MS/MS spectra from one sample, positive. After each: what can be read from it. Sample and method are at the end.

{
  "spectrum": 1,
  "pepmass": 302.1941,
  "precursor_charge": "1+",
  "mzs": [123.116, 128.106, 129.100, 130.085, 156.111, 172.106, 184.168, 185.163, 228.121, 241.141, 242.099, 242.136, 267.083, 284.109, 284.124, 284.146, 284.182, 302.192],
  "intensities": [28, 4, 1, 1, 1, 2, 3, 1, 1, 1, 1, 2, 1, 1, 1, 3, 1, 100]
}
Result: Ion C15H28NO5+, likely [M+H]+ of C15H27NO5; structure open. RT 108 s.
Possible structures for C15H27NO5 [M+H]+ (probability): CC1(C)CC(OC(=O)CCC(=O)O)CC(C)(C)N1CCO: 10%; something else: 90%
Fragment ions: 123.116 C9H15+; 128.106 C7H14NO+; 184.168 C11H22NO+; 228.121 C11H18NO4+; 242.136 C12H20NO4+; 302.192 precursor

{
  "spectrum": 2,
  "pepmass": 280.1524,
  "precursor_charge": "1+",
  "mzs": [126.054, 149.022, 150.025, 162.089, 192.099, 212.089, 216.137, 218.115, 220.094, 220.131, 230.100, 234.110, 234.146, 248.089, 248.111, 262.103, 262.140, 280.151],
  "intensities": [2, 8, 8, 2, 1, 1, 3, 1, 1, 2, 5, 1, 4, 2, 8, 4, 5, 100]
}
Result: Tentative composition C15H22NO4+. RT 85 s.
Fragment ions: 126.054 C6H8NO2+; 149.022 C8H5O3+; 162.089 C10H12NO+; 192.099 C11H14NO2+; 212.089 C10H14NO4+; 216.137 C14H18NO+; 218.115 C13H16NO2+; 220.094 C12H14NO3+; 220.131 C13H18NO2+; 234.110 C13H16NO3+; 234.146 C14H20NO2+; 280.151 precursor

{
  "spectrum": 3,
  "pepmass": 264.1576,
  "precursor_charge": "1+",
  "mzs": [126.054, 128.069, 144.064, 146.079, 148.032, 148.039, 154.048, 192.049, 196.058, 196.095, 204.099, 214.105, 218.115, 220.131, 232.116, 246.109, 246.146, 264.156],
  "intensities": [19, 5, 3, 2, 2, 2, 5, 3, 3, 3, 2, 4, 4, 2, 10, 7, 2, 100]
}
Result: Ion C15H22NO3+, likely [M+H]+ of C15H21NO3; structure open. RT 85 s.
Fragment ions: 126.054 C6H8NO2+; 128.069 C6H10NO2+; 144.064 C6H10NO3+; 146.079 C6H12NO3+; 154.048 C7H8NO3+; 196.095 C10H14NO3+; 204.099 C12H14NO2+; 218.115 C13H16NO2+; 220.131 C13H18NO2+; 246.146 C15H20NO2+; 264.156 precursor

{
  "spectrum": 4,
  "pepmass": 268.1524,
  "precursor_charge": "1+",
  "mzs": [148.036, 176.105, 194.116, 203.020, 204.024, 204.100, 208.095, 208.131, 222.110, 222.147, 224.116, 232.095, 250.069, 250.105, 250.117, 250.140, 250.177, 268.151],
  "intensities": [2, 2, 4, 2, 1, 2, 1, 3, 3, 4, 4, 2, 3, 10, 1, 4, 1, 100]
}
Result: Composition C14H22NO4+; not identified further. RT 95 s.

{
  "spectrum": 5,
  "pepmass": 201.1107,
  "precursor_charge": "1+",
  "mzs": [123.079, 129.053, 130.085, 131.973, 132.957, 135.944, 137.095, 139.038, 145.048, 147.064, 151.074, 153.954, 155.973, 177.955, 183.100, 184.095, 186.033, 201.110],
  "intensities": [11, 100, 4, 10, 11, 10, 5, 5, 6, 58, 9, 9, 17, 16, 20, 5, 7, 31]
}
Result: Ion C10H17O4+, likely [M+H]+ of C10H16O4; structure open. RT 77 s.
Fragment ions: 123.079 C8H11O+; 129.053 C6H9O3+; 137.095 C9H13O+; 139.038 C7H7O3+; 145.048 C6H9O4+; 147.064 C6H11O4+; 151.074 C9H11O2+; 183.100 C10H15O3+; 201.110 precursor

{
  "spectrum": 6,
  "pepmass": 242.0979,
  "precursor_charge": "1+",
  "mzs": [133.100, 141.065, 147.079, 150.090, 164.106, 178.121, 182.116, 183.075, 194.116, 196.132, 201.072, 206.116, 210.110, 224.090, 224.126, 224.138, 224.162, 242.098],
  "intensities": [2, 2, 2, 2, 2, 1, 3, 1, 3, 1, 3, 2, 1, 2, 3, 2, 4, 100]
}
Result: Composition C9H17NNaO5+; not identified further. This ion alone may not settle the call. RT 91 s.

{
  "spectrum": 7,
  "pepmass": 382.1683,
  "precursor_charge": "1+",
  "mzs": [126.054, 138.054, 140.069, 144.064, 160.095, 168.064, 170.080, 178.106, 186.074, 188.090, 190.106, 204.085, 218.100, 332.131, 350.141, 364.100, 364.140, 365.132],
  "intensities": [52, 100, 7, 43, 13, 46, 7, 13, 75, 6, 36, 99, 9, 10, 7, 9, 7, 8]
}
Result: Tentatively alpha-Fucp-(1->3)-GlcpNAcOMe, COC1OC(CO)C(O)C(OC2OC(C)C(O)C(O)C2O)C1NC(C)=O or a related isomer (C15H27NO10, [M+H]+). Likely class: Organooxygen compounds. RT 81 s.
Possible structures for C15H27NO10 [M+H]+ (probability): alpha-Fucp-(1->3)-GlcpNAcOMe, COC1OC(CO)C(O)C(OC2OC(C)C(O)C(O)C2O)C1NC(C)=O: 14%; COC1OC(CO)C(OC2OC(C)C(O)C(O)C2O)C(O)C1NC(C)=O: 4%; COC1OC(COC2OC(C)C(O)C(O)C2O)C(O)C(O)C1NC(C)=O: 3%; something else: 79%
Fragment ions: 126.054 C6H8NO2+; 138.054 C7H8NO2+; 140.069 C7H10NO2+; 144.064 C6H10NO3+; 160.095 C7H14NO3+; 168.064 C8H10NO3+; 170.080 C8H12NO3+; 178.106 C7H16NO4+; 186.074 C8H12NO4+; 188.090 C8H14NO4+; 190.106 C8H16NO4+; 204.085 C8H14NO5+; 218.100 C9H16NO5+; 332.131 C14H22NO8+; 350.141 C14H24NO9+

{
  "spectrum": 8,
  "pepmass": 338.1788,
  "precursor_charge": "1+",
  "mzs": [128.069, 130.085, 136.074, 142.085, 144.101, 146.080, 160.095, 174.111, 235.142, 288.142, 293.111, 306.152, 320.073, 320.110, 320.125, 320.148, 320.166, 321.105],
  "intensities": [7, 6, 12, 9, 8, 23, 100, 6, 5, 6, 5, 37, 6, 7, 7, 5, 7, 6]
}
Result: Ion C14H28NO8+, likely [M+H]+ of C14H27NO8; structure open. Likely class: Organooxygen compounds. A better scan would help confirm this. RT 90 s.
Fragment ions: 128.069 C6H10NO2+; 130.085 C6H12NO2+; 136.074 C8H10NO+; 142.085 C7H12NO2+; 144.101 C7H14NO2+; 146.080 C6H12NO3+; 160.095 C7H14NO3+; 174.111 C8H16NO3+; 288.142 C13H22NO6+; 306.152 C13H24NO7+

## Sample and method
Listed for the study as a whole: Synechococcus, environmental samples
Acquired on: Orbitrap Fusion
Preparation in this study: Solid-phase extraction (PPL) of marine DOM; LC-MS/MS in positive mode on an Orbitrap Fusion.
Material: algal extract diluted in marine DOM
Method: positive mode MS2, Orbitrap Fusion
Project: DOM Interlab-LCMS 2021 - lab20
